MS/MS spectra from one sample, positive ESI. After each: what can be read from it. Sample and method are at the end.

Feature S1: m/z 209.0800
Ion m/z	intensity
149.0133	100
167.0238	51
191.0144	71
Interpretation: Tentative composition C11H13O4+. Much of the strong signal is not assigned to this ion. Eluted at 1806 s.

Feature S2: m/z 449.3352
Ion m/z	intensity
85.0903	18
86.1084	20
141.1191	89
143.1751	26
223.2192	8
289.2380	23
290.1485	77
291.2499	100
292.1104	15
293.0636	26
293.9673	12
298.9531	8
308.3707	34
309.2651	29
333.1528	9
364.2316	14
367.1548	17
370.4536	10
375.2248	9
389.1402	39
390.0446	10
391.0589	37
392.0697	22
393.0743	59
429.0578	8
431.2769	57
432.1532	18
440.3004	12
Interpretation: Tentative composition C26H45N2O4+. This scan alone may not settle the call. Much of the strong signal is not assigned to this ion. Eluted at 1809 s.

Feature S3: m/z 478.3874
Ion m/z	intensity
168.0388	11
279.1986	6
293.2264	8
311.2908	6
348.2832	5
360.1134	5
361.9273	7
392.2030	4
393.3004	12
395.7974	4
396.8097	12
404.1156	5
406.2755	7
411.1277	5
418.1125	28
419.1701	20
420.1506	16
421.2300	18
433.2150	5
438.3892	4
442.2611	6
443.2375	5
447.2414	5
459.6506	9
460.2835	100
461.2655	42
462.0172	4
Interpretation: Tentative composition C29H52NO4+. Much of the strong signal is not assigned to this ion. Eluted at 1814 s.

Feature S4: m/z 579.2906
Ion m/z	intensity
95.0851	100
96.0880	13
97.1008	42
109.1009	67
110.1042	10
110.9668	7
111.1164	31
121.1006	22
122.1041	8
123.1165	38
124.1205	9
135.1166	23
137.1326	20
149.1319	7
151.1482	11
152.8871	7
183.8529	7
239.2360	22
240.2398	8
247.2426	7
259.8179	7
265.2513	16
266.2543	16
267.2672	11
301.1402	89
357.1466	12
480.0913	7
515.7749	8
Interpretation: Tentative composition C32H44NaO8+. This scan alone may not settle the call. (p = 0.70). Eluted at 1827 s.
Peak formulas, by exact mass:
- 95.0851 = C7H11+
- 97.1008 = C7H13+
- 109.1009 = C8H13+
- 111.1164 = C8H15+
- 121.1006 = C9H13+
- 123.1165 = C9H15+
- 135.1166 = C10H15+
- 137.1326 = C10H17+
- 149.1319 = C11H17+
- 151.1482 = C11H19+
- 239.2360 = C16H31O+
- 265.2513 = C18H33O+
- 267.2672 = C18H35O+
- 301.1402 = C16H22NaO4+

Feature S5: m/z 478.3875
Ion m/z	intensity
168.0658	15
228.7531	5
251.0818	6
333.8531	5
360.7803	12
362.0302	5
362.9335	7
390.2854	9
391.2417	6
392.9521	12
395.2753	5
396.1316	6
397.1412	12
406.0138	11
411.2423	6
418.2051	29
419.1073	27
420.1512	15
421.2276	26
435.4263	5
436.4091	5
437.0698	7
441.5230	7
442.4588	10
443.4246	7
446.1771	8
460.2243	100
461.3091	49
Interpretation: Tentative composition C29H52NO4+. Much of the strong signal is not assigned to this ion. Eluted at 1834 s.

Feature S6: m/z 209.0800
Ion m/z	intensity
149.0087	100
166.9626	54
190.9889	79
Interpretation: Tentative composition C11H13O4+. This scan alone may not settle the call. Much of the strong signal is not assigned to this ion. Eluted at 1836 s.

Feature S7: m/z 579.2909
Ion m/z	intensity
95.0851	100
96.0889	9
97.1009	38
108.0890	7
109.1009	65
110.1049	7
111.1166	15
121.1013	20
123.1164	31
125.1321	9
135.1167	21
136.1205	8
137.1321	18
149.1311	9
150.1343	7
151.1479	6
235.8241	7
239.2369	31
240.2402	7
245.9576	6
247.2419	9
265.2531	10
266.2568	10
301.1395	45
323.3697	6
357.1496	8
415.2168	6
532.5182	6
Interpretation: Tentative composition C32H44NaO8+. Another ion of the same compound would help confirm this. (p = 0.56). Eluted at 1847 s.
Peak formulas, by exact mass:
- 95.0851 = C7H11+
- 97.1009 = C7H13+
- 109.1009 = C8H13+
- 111.1166 = C8H15+
- 121.1013 = C9H13+
- 123.1164 = C9H15+
- 125.1321 = C9H17+
- 135.1167 = C10H15+
- 137.1321 = C10H17+
- 151.1479 = C11H19+
- 239.2369 = C16H31O+
- 247.2419 = C18H31+
- 301.1395 = C16H22NaO4+

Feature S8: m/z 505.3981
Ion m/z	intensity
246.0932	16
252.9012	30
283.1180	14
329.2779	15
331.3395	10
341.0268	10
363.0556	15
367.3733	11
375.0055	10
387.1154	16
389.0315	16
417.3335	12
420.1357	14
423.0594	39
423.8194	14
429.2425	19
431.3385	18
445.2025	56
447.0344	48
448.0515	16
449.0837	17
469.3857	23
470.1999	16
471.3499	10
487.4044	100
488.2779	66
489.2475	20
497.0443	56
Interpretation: Tentative composition C30H53N2O4+. This scan alone may not settle the call. Eluted at 1851 s.

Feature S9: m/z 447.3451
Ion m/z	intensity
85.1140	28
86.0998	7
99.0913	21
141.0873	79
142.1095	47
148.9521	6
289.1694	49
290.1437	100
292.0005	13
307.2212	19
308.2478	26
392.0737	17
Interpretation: Tentative composition C28H47O4+. This scan alone may not settle the call. Much of the strong signal is not assigned to this ion. Eluted at 1852 s.

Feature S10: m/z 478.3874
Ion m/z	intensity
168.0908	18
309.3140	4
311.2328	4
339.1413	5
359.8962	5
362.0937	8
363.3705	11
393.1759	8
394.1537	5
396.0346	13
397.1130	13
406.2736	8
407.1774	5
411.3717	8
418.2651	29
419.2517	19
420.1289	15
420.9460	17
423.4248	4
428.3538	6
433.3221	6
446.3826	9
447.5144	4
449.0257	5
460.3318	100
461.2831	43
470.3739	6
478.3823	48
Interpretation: Tentative composition C29H52NO4+. This scan alone may not settle the call. Much of the strong signal is not assigned to this ion. Eluted at 1855 s.

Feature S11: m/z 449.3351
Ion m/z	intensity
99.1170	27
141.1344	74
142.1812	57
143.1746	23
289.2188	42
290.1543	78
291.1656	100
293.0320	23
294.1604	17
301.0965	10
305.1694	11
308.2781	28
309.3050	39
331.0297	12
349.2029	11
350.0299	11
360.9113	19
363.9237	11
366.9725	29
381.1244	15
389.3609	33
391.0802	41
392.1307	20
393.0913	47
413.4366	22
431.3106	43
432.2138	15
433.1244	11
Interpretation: Tentative composition C26H45N2O4+. This scan alone may not settle the call. Much of the strong signal is not assigned to this ion. Eluted at 1870 s.

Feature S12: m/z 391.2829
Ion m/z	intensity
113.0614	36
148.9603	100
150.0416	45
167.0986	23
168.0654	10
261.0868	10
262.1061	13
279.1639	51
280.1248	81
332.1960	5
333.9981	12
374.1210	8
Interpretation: Tentative composition C24H39O4+. This scan alone may not settle the call. Much of the strong signal is not assigned to this ion. Eluted at 1871 s.

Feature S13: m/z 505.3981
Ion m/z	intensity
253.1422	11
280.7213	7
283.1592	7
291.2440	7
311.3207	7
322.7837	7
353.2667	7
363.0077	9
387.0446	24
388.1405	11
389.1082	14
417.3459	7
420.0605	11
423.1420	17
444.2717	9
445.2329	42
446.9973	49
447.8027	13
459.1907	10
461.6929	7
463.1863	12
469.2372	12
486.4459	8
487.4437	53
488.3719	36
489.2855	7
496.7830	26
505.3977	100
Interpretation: Tentative composition C30H53N2O4+. This scan alone may not settle the call. Eluted at 1872 s.

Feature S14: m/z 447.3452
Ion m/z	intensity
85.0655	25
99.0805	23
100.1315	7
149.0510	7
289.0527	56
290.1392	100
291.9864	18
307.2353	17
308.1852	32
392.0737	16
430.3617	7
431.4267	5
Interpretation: Tentative composition C28H47O4+. Much of the strong signal is not assigned to this ion. Eluted at 1873 s.

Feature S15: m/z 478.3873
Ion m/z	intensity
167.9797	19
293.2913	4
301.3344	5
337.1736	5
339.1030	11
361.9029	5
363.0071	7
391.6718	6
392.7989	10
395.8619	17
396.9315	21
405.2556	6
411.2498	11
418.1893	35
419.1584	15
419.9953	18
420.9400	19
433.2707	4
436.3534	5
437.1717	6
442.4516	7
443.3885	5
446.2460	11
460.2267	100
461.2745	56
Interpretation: Tentative composition C29H52NO4+. Much of the strong signal is not assigned to this ion. Eluted at 1886 s.

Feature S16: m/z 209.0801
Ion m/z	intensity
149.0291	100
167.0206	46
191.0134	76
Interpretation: Tentative composition C11H13O4+. Much of the strong signal is not assigned to this ion. Eluted at 1888 s.

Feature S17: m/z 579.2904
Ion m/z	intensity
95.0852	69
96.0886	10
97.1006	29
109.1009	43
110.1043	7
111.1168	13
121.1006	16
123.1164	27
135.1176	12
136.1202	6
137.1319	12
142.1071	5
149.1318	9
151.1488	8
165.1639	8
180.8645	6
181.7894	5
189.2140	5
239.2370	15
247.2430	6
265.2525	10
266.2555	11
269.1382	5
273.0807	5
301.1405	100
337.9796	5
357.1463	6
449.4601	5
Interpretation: Tentative composition C32H44NaO8+. Another ion of the same compound would help confirm this. (p = 0.53). Eluted at 1888 s.
Peak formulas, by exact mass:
- 95.0852 = C7H11+
- 97.1006 = C7H13+
- 109.1009 = C8H13+
- 111.1168 = C8H15+
- 121.1006 = C9H13+
- 123.1164 = C9H15+
- 137.1319 = C10H17+
- 149.1318 = C11H17+
- 165.1639 = C12H21+
- 239.2370 = C16H31O+
- 265.2525 = C18H33O+
- 269.1382 = C14H21O5+
- 301.1405 = C16H22NaO4+
- 357.1463 = C22H22NaO3+

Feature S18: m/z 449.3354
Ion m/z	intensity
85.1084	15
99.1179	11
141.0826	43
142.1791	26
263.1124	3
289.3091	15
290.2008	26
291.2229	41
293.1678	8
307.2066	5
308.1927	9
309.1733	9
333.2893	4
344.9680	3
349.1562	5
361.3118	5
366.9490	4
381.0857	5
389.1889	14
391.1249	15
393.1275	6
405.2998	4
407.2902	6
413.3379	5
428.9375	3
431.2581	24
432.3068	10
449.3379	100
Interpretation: Tentative composition C26H45N2O4+. This scan alone may not settle the call. Eluted at 1891 s.

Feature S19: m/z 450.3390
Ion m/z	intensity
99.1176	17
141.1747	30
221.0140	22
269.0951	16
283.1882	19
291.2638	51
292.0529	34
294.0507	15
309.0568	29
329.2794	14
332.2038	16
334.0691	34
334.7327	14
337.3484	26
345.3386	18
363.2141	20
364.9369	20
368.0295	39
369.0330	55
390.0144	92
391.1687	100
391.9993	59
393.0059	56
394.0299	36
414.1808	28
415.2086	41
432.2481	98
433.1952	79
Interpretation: Tentative composition C26H45N2O4+. What was isolated is the M+1 isotope of that ion. Eluted at 1905 s.

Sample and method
Organism or sample type: Homo sapiens
MS platform: LTQ Velos ETD
This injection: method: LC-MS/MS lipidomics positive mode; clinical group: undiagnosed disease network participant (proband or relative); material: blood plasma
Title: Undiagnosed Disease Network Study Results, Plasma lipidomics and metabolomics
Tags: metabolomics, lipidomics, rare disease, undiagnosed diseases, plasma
